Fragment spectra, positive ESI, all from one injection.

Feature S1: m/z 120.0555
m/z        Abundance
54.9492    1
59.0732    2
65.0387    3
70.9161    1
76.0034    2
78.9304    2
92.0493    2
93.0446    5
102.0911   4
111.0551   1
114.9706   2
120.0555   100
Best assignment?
Ion C6H6N3+, likely [M+H]+ of C6H5N3; structure open. tR 2.3 min.

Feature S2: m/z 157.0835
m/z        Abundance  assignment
53.9393    12
55.0544    25         C4H7+
56.9649    5
57.0701    79         C4H9+
59.0493    45         C3H7O+ (C3H7NaO2 lost)
69.0699    81         C5H9+ (CH5NaO3 lost)
71.0491    7          C4H7O+ (C2H7NaO2 lost)
74.9377    4
79.0544    7          C6H7+ (H7NaO3 lost)
81.0699    7          C6H9+ (H5NaO3 lost)
83.0490    12         C5H7O+ (CH7NaO2 lost)
83.0855    15         C6H11+ (H3NaO3 lost)
87.0804    5          C5H11O+ (CH3NaO2 lost)
93.0698    10
95.0855    6
95.9039    4
97.0647    28         C6H9O+ (H5NaO2 lost)
97.1011    100
99.0805    5          C6H11O+ (H3NaO2 lost)
101.0596   16         C5H9O2+ (CH5NaO lost)
101.0960   8
111.0803   9
111.1167   71
115.0752   22         C6H11O2+ (H3NaO lost)
115.9640   15
121.1010   10
126.9552   23
133.9498   6
133.9744   7
135.1209   5
139.0751   6
139.1115   22
140.1432   8
143.9018   5
144.9657   11
157.0832   40         C6H14NaO3+ (precursor)
Identity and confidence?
Ion formula probably C6H14NaO3+. This spectrum alone may not be enough to confirm it. Estimated probability 0.74. tR 2.4 min.

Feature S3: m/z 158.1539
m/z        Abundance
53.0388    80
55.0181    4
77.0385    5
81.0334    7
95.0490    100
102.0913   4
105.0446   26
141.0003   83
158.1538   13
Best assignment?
Ion formula probably C9H20NO+. Much of the strong signal is not assigned to this ion. tR 2.4 min.

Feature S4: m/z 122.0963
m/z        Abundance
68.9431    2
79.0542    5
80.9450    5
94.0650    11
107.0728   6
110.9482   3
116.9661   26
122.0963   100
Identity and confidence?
Ion C8H12N+, likely [M+H]+ of C8H11N; structure open. tR 2.4 min.

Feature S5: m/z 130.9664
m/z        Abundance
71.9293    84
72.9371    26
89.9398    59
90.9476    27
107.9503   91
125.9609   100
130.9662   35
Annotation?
Reads as inorganic or metal-containing ion. Estimated probability 0.80. tR 2.5 min.

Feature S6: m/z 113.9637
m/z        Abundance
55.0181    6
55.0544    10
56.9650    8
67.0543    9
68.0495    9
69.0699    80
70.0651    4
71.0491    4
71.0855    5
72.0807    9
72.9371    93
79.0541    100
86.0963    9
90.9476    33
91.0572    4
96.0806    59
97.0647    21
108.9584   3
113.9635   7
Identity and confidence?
Probably not a sample metabolite as such: iron adduct ion, FeC2H4NO+. Estimated probability 0.97. tR 2.5 min.

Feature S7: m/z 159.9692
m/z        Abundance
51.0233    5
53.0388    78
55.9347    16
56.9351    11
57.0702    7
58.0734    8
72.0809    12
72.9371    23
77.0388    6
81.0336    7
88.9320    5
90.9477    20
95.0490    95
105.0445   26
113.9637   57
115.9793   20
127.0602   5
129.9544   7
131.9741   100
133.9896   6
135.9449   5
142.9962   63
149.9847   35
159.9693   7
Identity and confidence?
Neutral losses: CO to 131.9741, CO2 to 115.9793, CH2O2 to 113.9637. Formula: undetermined. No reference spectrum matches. tR 2.5 min.

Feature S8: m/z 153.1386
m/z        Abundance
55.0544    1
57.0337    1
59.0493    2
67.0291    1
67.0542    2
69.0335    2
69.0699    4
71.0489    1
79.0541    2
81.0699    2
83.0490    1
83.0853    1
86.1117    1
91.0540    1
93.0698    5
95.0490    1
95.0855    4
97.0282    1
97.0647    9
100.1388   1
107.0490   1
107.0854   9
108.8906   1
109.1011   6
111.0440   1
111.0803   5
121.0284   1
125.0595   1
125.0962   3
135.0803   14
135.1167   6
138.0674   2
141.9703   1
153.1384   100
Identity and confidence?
Ion formula probably C9H17N2+. tR 2.5 min.

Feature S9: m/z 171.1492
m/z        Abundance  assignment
53.9482    3
55.0544    8          C4H7+
57.0701    8          C4H9+
69.0699    21         C5H9+
69.9353    4
71.0491    4          C4H7O+
72.0443    53         C3H6NO+ (C6H13N lost)
73.0284    4
77.0498    3
83.0491    6          C5H7O+ (C4H12N2 lost)
83.0854    22         C6H11+ (C3H8N2O lost)
84.9708    3
88.9520    3
89.0708    91         C3H9N2O+ (C6H10 lost)
93.0698    7          C7H9+ (C2H10N2O lost)
97.0646    8          C6H9O+ (C3H10N2 lost)
101.8840   4
107.0855   6          C8H11+ (CH8N2O lost)
111.0801   4          C7H11O+ (C2H8N2 lost)
125.0959   9          C8H13O+ (CH6N2 lost)
135.0804   6
135.1167   8
141.9700   5
147.9690   16
153.0909   7
153.1272   5
165.9791   6
171.1489   100        C9H19N2O+ (precursor)
What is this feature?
Tentatively 3-Cyclohexyl-1,1-dimethylurea, CN(C)C(=O)NC1CCCCC1 or a related isomer (C9H18N2O, [M+H]+). Estimated probability 0.55. tR 2.5 min.
Structure candidates for C9H18N2O [M+H]+, most likely first: 3-Cyclohexyl-1,1-dimethylurea, CN(C)C(=O)NC1CCCCC1: 0.29; something else: 0.71

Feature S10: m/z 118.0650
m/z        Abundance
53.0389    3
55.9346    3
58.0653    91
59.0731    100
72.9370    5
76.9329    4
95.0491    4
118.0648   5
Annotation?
Composition C8H8N+; not identified further. tR 2.5 min.

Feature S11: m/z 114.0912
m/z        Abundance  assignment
55.0181    2          C3H3O+ (C3H9N lost)
55.0544    2          C4H7+ (C2H5NO lost)
56.9650    1
67.0543    2          C5H7+ (CH5NO lost)
68.0495    2          C4H6N+ (C2H6O lost)
69.0699    16         C5H9+ (CH3NO lost)
70.0652    1          C4H8N+ (C2H4O lost)
71.0491    1          C4H7O+ (C2H5N lost)
71.0855    1          C5H11+ (HNCO lost)
72.0807    1          C4H10N+ (C2H2O lost)
72.9371    18
79.0541    18         C6H7+ (H2O + NH3 lost)
81.0573    1
84.0807    1          C5H10N+ (CH2O lost)
86.0963    2          C5H12N+ (CO lost)
90.9476    6
91.0573    1
96.0806    12         C6H10N+ (H2O lost)
97.0647    5          C6H9O+ (NH3 lost)
114.0912   100        C6H12NO+ (precursor)
Annotation?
Tentatively Caprolactam, OC1=NCCCCC1 (C6H11NO, [M+H]+). Estimated probability 0.66. tR 2.6 min.
Structure candidates, most likely first: Caprolactam, OC1=NCCCCC1 as [M+H]+: 0.66; Aminocaproic acid, NCCCCCC(=O)O as [M+H-H2O]+: 0.04; something else: 0.30

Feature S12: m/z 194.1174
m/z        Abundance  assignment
58.0653    18         C3H8N+
135.0439   52         C8H7O2+ (C3H9N lost)
194.1174   100        C11H16NO2+ (precursor)
Annotation?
Tentatively (4-carboxyphenyl)methyl-trimethylazanium, C[N+](C)(C)Cc1ccc(C(=O)O)cc1 or a related isomer (C11H16NO2, [M]+). Estimated probability 0.52. tR 2.6 min.
Structure candidates for C11H16NO2 [M]+, most likely first: (4-carboxyphenyl)methyl-trimethylazanium, C[N+](C)(C)Cc1ccc(C(=O)O)cc1: 0.34; (3-carboxyphenyl)methyl-trimethylazanium, C[N+](C)(C)Cc1cccc(C(=O)O)c1: 0.06; something else: 0.60

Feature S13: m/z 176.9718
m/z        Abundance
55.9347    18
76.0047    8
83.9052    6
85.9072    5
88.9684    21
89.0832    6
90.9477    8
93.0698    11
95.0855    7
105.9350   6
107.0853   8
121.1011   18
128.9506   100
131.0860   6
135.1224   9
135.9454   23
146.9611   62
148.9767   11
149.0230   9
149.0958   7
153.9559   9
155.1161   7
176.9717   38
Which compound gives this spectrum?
Reads as inorganic or metal-containing ion. Estimated probability 0.80. tR 2.7 min.

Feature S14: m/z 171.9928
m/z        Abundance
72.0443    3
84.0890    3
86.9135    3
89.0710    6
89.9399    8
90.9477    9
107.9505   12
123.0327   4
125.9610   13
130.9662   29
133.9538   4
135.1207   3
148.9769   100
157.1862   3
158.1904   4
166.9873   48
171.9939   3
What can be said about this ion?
Reads as inorganic or metal-containing ion. Estimated probability 0.80. tR 2.7 min.

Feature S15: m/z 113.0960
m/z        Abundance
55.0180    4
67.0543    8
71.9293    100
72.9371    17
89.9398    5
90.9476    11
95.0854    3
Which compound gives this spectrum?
Ion C7H13O+, likely [M+H]+ of C7H12O; structure open. Much of the strong signal is not assigned to this ion. tR 2.7 min.

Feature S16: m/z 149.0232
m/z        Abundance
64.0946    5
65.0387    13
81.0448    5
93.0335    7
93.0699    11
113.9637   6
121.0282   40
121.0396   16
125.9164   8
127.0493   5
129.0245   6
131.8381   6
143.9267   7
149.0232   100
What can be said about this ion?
Composition C8H5O3+; not identified further. tR 2.7 min.

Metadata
Species: Bacteroides thetaiotaomicron
Study design: Gut bacterium Bacteroides thetaiotaomicron was grown with alkyne-labelled palmitic acid to trace its sphingolipids to mouse host tissues. Wild-type and a sphingolipid-null mutant were compared for lipid transfer and effects on skin. These runs are bacterial culture MS analyses with isotope-labelled and alkyne-labelled precursors.
Preparation in this study: Bacterial cultures grown anaerobically in minimal medium with alkyne palmitic acid or 13C-labelled precursors; lipids analysed by LC-MS/MS on Q Exactive HF (ddMS2) and TSQ Quantis (PRM), positive mode.
Strain: VPI-5482
Genotype: wild type
Method: positive mode, data-dependent MS2
Treatment: alkyne palmitic acid
Dataset: Labeled B. thetaiotaomicron sphingolipids and host systems
Repository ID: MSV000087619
